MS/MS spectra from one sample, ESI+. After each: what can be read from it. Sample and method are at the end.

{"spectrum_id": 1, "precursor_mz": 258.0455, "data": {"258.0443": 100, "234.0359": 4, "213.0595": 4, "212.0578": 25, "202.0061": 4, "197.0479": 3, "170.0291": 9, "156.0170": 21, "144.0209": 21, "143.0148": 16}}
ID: Unknown. Elutes at 4.2 min.

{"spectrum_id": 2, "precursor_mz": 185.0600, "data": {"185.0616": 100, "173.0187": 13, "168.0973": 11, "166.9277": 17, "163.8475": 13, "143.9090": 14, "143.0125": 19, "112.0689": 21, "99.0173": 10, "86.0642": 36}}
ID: Mass differences fit C3H6 to 143.0125. Elutes at 4.8 min.

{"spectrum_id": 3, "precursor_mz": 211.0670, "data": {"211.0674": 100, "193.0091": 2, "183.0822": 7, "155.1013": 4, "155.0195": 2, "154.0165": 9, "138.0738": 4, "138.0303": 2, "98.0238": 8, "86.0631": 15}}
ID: Small ions: 98.0238 C4H4NO2+. Elutes at 4.8 min.

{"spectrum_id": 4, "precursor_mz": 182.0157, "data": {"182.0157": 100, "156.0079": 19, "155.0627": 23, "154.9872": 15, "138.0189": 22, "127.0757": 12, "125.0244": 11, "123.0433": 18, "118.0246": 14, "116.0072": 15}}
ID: No annotation. Elutes at 4.8 min.

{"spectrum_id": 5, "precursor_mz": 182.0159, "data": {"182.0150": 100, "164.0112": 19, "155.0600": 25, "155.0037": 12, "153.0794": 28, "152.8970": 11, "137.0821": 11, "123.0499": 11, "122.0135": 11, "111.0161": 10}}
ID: Mass differences fit HCN to 155.0037. Elutes at 4.9 min.

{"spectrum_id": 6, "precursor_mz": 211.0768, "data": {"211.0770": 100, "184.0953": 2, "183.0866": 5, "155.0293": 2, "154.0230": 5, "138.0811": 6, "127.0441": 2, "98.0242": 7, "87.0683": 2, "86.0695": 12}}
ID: Small ions: 86.0695 C3H8N3+. Elutes at 5.5 min.

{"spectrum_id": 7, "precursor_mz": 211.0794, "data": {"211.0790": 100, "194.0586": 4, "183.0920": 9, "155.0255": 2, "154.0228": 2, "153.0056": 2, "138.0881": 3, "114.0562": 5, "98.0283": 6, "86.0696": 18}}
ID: Small ions: 114.0562 C5H8NO2+, 86.0696 C3H8N3+. Elutes at 5.6 min.

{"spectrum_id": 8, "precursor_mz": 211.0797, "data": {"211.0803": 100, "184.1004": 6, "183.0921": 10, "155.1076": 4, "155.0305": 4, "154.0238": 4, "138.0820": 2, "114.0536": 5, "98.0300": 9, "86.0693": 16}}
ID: Unknown. Elutes at 5.6 min.

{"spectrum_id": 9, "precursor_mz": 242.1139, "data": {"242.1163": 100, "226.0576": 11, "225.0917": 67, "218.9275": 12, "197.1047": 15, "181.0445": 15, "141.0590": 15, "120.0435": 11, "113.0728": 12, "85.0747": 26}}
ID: Small ions: 85.0747 C4H9N2+. Elutes at 5.7 min.

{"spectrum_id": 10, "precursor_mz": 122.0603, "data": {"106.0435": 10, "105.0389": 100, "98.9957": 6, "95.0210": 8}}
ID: Composition C7H8NO+; not identified further. A better scan would help confirm this. Some main peaks are unassigned, so the spectrum may be mixed. Elutes at 5.9 min.

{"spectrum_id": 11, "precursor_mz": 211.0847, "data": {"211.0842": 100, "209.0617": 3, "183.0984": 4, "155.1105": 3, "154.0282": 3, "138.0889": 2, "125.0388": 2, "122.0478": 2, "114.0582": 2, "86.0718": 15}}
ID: Formula candidates: C13H11N2O+ 0.10. Elutes at 6.0 min.

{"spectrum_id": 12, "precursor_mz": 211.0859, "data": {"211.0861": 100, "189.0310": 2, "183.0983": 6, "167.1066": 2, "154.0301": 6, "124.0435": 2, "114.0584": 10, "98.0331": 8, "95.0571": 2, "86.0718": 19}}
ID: Not annotated. Elutes at 6.0 min.

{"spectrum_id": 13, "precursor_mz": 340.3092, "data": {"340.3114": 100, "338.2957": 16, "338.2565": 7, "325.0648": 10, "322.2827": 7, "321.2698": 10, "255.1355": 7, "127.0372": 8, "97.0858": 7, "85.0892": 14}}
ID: Unknown. Elutes at 8.0 min.

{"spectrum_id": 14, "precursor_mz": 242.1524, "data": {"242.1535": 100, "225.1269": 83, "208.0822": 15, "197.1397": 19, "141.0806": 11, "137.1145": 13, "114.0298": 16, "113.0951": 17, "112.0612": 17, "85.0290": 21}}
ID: Mass differences fit NH3 to 225.1269. Small ions: 85.0290 C4H5O2+. Formula candidates: C16H20NO+ 0.49. Elutes at 8.0 min.

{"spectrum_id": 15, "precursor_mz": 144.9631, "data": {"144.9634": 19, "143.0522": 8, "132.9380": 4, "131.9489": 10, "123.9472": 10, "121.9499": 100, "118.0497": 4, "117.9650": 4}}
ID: Reads as inorganic or metal-containing ion. (p = 0.80). Elutes at 8.3 min.

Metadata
Species named by the depositors: Escherichia coli
Instrument: maXis 4G
Study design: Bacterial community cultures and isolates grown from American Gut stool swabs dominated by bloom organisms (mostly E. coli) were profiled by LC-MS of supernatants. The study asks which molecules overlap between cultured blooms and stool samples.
This injection: medium: tryptic soy broth; extract: solid-phase extraction, methanol eluate; material: culture supernatant
Study: AMG Bloom Attack
Repository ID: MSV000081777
